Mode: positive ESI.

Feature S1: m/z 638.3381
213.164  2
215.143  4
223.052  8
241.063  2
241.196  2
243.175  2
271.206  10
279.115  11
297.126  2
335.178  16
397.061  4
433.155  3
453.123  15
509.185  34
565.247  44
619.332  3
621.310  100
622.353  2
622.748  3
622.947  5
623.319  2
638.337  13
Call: Ion formula probably C33H54NO7P2+. Estimated probability 0.59. Eluted at 4.8 min.
Candidates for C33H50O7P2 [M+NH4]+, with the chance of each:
39% CC(C)(C)c1ccc(OP2OCC3(CO2)COP(=O)(Oc2ccc(C(C)(C)C)cc2C(C)(C)C)OC3)c(C(C)(C)C)c1
61% not listed
Peak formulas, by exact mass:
215.143 = C15H19O+
223.052 = C11H12O3P+
271.206 = C19H27O+
397.061 = C17H19O7P2+
453.123 = C21H27O7P2+
509.185 = C25H35O7P2+
565.247 = C29H43O7P2+ (loss of C4H11N)
621.310 = C33H51O7P2+ (loss of NH3)
638.337 = C33H54NO7P2+ (precursor)

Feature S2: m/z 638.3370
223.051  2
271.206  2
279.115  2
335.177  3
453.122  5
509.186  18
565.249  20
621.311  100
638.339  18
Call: Ion formula probably C33H54NO7P2+. Estimated probability 0.59. Eluted at 4.9 min.
Candidates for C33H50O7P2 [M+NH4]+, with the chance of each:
39% CC(C)(C)c1ccc(OP2OCC3(CO2)COP(=O)(Oc2ccc(C(C)(C)C)cc2C(C)(C)C)OC3)c(C(C)(C)C)c1
61% not listed
Peak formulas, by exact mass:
453.122 = C21H27O7P2+
509.186 = C25H35O7P2+
565.249 = C29H43O7P2+ (loss of C4H11N)
621.311 = C33H51O7P2+ (loss of NH3)
638.339 = C33H54NO7P2+ (precursor)

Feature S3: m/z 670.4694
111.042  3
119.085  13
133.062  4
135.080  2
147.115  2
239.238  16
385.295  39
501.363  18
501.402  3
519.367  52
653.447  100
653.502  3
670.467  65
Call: Ion formula probably C40H64NO7+. Estimated probability 0.62. Eluted at 5.1 min.
Peak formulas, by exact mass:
119.085 = C9H11+
385.295 = C22H41O5+
519.367 = C31H51O6+
670.467 = C40H64NO7+ (precursor)

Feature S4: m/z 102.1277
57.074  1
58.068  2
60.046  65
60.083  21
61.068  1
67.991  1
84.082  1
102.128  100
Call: Ion formula probably C6H16N+. Eluted at 5.2 min.

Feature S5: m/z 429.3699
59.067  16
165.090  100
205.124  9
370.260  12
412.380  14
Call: Formula candidates: C24H49N2O4+ 0.20. Eluted at 5.2 min.

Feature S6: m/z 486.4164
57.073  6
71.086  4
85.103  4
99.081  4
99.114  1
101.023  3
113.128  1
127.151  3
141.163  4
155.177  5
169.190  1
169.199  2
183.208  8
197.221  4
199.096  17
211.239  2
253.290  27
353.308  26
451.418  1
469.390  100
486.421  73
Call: Formula candidates: C28H56NO5+ 0.94. The first would be C28H52O5 as [M+NH4]+. Under C28H56NO5+: peaks explained: 469.390 C28H53O5+, 253.290 C18H37+, 199.096 C10H15O4+, 71.086 C5H11+. Mass differences fit NH3 to 469.390. Eluted at 5.8 min.

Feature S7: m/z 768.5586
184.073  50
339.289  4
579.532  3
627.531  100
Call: Ion C43H79NO8P+, likely [M+H]+ of C43H78NO8P; structure open. Likely class: Glycerophospholipids. Estimated probability 0.81. Eluted at 6.8 min.
Peak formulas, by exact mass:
184.073 = C5H15NO4P+
627.531 = C41H71O4+

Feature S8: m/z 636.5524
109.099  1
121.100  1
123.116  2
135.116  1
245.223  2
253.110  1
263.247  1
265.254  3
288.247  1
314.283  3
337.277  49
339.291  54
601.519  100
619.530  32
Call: Formula candidates: C37H75NNaO5+ 0.16. Eluted at 7.6 min.

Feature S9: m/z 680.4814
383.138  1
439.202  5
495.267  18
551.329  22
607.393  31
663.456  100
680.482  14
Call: [M+NH4]+ of C42H63O4P, probably Tris(2,4-di-tert-butylphenyl)phosphate, CC(C)(C)c1ccc(OP(=O)(Oc2ccc(C(C)(C)C)cc2C(C)(C)C)Oc2ccc(C(C)(C)C)cc2C(C)(C)C)c(C(C)(C)C)c1. Likely class: Organic phosphoric acids and derivatives. Estimated probability 0.73. Eluted at 7.7 min.
Candidates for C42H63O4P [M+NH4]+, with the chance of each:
73% Tris(2,4-di-tert-butylphenyl)phosphate, CC(C)(C)c1ccc(OP(=O)(Oc2ccc(C(C)(C)C)cc2C(C)(C)C)Oc2ccc(C(C)(C)C)cc2C(C)(C)C)c(C(C)(C)C)c1
4% tris(3,5-ditert-butylphenyl) phosphate, CC(C)(C)c1cc(OP(=O)(Oc2cc(C(C)(C)C)cc(C(C)(C)C)c2)Oc2cc(C(C)(C)C)cc(C(C)(C)C)c2)cc(C(C)(C)C)c1
23% not listed
Peak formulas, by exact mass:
439.202 = C26H32O4P+
495.267 = C30H40O4P+
551.329 = C34H48O4P+
607.393 = C38H56O4P+ (loss of C4H11N)
663.456 = C42H64O4P+ (loss of NH3)
680.482 = C42H67NO4P+ (precursor)

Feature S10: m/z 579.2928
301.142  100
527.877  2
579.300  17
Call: Ion formula probably C32H44NaO8+. Estimated probability 0.64. Eluted at 7.8 min.

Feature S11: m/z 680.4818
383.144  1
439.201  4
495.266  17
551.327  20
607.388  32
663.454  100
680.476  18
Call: [M+NH4]+ of C42H63O4P, probably Tris(2,4-di-tert-butylphenyl)phosphate, CC(C)(C)c1ccc(OP(=O)(Oc2ccc(C(C)(C)C)cc2C(C)(C)C)Oc2ccc(C(C)(C)C)cc2C(C)(C)C)c(C(C)(C)C)c1. Likely class: Organic phosphoric acids and derivatives. Estimated probability 0.73. Eluted at 7.9 min.
Candidates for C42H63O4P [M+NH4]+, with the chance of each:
73% Tris(2,4-di-tert-butylphenyl)phosphate, CC(C)(C)c1ccc(OP(=O)(Oc2ccc(C(C)(C)C)cc2C(C)(C)C)Oc2ccc(C(C)(C)C)cc2C(C)(C)C)c(C(C)(C)C)c1
4% tris(3,5-ditert-butylphenyl) phosphate, CC(C)(C)c1cc(OP(=O)(Oc2cc(C(C)(C)C)cc(C(C)(C)C)c2)Oc2cc(C(C)(C)C)cc(C(C)(C)C)c2)cc(C(C)(C)C)c1
23% not listed
Peak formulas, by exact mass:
439.201 = C26H32O4P+
495.266 = C30H40O4P+
551.327 = C34H48O4P+
607.388 = C38H56O4P+ (loss of C4H11N)
663.454 = C42H64O4P+ (loss of NH3)
680.476 = C42H67NO4P+ (precursor)

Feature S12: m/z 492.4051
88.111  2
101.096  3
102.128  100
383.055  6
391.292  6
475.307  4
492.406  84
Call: Ion formula probably C30H54NO4+. This scan alone may not settle the call. Estimated probability 0.80. Eluted at 8.1 min.

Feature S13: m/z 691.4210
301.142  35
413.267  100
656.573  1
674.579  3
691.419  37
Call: Ion C40H60NaO8+, likely [M+Na]+ of C40H60O8; structure open. Estimated probability 0.75. Eluted at 8.3 min.

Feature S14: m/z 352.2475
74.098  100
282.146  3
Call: Composition C20H34NO4+; not identified further. This scan alone may not settle the call. Eluted at 8.5 min.

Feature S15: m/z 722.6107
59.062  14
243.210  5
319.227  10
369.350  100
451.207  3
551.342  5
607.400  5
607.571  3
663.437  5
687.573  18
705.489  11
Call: Probably CE 20:4;O2, C47H76O4, as [M+NH4]+. Estimated probability 0.88. Eluted at 8.6 min.
Peak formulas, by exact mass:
243.210 = C18H27+
319.227 = C20H31O3+
369.350 = C27H45+
687.573 = C47H75O3+ (loss of H2O + NH3)

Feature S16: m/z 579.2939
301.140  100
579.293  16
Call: Ion formula probably C32H44NaO8+. This scan alone may not settle the call. Estimated probability 0.83. Eluted at 8.8 min.
Peak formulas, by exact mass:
301.140 = C16H22NaO4+
579.293 = C32H44NaO8+ (precursor)

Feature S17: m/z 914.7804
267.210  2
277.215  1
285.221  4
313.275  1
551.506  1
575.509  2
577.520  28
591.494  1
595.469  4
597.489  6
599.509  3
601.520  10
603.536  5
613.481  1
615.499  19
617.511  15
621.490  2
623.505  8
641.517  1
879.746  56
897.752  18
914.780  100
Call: Ion formula probably C57H104NO7+. Eluted at 9.4 min.
Peak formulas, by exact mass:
285.221 = C20H29O+
577.520 = C37H69O4+
597.489 = C39H65O4+
601.520 = C39H69O4+
603.536 = C39H71O4+
615.499 = C39H67O5+
617.511 = C39H69O5+
879.746 = C57H99O6+ (loss of H2O + NH3)
897.752 = C57H101O7+ (loss of NH3)
914.780 = C57H104NO7+ (precursor)

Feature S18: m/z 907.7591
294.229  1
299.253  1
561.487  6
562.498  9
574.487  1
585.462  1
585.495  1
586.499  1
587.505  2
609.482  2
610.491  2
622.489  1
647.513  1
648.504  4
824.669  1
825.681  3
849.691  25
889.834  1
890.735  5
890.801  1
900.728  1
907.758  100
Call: Ion formula probably C58H100NO6+. The selected precursor is its M+1 isotope peak. Estimated probability 0.59. Eluted at 9.9 min.

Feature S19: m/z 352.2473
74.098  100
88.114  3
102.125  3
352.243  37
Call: Ion formula probably C20H34NO4+. This scan alone may not settle the call. Eluted at 11.0 min.

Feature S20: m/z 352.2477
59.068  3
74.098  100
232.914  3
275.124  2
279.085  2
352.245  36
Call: Composition C20H34NO4+; not identified further. This scan alone may not settle the call. Eluted at 11.3 min.

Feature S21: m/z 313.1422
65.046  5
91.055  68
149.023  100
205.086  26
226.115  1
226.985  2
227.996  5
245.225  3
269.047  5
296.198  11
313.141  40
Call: [M+H]+ of C19H20O4; probably Benzyl butyl phthalate, CCCCOC(=O)c1ccccc1C(=O)OCc1ccccc1 or a near isomer. Likely class: Benzene and substituted derivatives. Estimated probability 0.80. Eluted at 11.4 min.
Candidates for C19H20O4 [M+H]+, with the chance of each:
44% Benzyl butyl phthalate, CCCCOC(=O)c1ccccc1C(=O)OCc1ccccc1
56% not listed
Peak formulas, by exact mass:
91.055 = C7H7+
149.023 = C8H5O3+
205.086 = C12H13O3+
313.141 = C19H21O4+ (precursor)

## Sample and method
This injection: method: positive mode QTOF; run type: pooled QC
Dataset: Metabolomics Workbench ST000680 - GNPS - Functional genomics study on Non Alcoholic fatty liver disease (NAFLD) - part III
